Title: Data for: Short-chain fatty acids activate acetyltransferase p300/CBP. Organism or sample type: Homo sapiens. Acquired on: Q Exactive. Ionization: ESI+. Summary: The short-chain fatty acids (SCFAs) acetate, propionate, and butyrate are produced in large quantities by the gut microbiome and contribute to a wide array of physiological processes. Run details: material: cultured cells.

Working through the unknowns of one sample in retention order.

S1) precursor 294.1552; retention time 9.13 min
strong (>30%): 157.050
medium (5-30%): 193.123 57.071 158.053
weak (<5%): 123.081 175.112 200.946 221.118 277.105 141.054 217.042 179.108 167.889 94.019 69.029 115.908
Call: Likely Triethyl citrate, CCOC(=O)CC(O)(CC(=O)OCC)C(=O)OCC (C12H20O7, [M+NH4]+). Likely class: Carboxylic acids and derivatives. This scan alone may not settle the call. (p = 0.83).
Ranked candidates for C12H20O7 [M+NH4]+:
- Triethyl citrate, CCOC(=O)CC(O)(CC(=O)OCC)C(=O)OCC: 0.83
- not listed: 0.17
Fragment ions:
- 57.071 = C4H9+
- 123.081 = C8H11O+

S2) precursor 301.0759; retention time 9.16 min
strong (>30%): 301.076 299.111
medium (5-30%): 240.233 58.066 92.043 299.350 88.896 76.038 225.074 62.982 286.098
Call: Tentative composition C18H15NaOP+. Another ion of the same compound would help confirm this.

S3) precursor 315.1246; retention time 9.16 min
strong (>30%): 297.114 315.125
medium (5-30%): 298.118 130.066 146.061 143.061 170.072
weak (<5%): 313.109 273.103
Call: Ion C19H15N4O+, likely [M+H]+ of C19H14N4O; structure open. (p = 0.83).
Ranked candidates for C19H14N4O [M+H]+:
- O=C(NNc1ccc2ccccc2n1)c1ccc2ccccc2n1 (in silico): 0.16
- not listed: 0.84
Fragment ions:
- 130.066 = C9H8N+
- 143.061 = C9H7N2+
- 146.061 = C9H8NO+
- 170.072 = C10H8N3+
- 297.114 = C19H13N4+
- 315.125 = C19H15N4O+ precursor

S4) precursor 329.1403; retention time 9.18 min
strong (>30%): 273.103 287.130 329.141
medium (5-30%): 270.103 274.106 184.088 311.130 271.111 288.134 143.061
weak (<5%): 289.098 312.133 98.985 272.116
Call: Neutral losses: H2O to 311.130, C2H2O to 287.130. Ranked ion formulas (unconfirmed): C12H21N6O3S+ (70% of fragment height); C20H17N4O+ (63% of fragment height); C17H23ClN2NaO+ (66% of fragment height). The first would be C12H20N6O3S as [M+H]+. If C12H21N6O3S+: assigned ions: 311.130 C12H19N6O2S+, 287.130 C10H19N6O2S+, 273.103 C10H17N4O3S+, 270.103 C10H16N5O2S+, 143.061 C9H7N2+.

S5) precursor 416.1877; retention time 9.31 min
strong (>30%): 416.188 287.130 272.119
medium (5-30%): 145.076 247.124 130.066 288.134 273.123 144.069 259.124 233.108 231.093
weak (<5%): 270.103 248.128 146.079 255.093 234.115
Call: Fragments with one fitting formula: 145.076 C9H9N2+, 130.066 C9H8N+.

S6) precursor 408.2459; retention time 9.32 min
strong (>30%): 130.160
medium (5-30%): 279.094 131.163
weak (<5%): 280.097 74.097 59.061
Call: Fragments with one fitting formula: 130.160 C8H20N+. Ranked ion formulas (unconfirmed): C25H31FN3O+ (62% of fragment height).

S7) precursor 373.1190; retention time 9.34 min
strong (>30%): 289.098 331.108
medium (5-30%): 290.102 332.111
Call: Neutral losses: C2H2O to 331.108. Ranked ion formulas (unconfirmed): C14H21N4O6S+ (77% of fragment height).

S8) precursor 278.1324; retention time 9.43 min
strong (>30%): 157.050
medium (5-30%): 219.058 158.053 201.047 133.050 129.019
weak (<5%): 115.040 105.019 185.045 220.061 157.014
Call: Likely Triethyl citrate, CCOC(=O)CC(O)(CC(=O)OCC)C(=O)OCC (C12H20O7, [M+H]+). Likely class: Carboxylic acids and derivatives. What was isolated is the M+1 isotope of that ion. (p = 0.85)
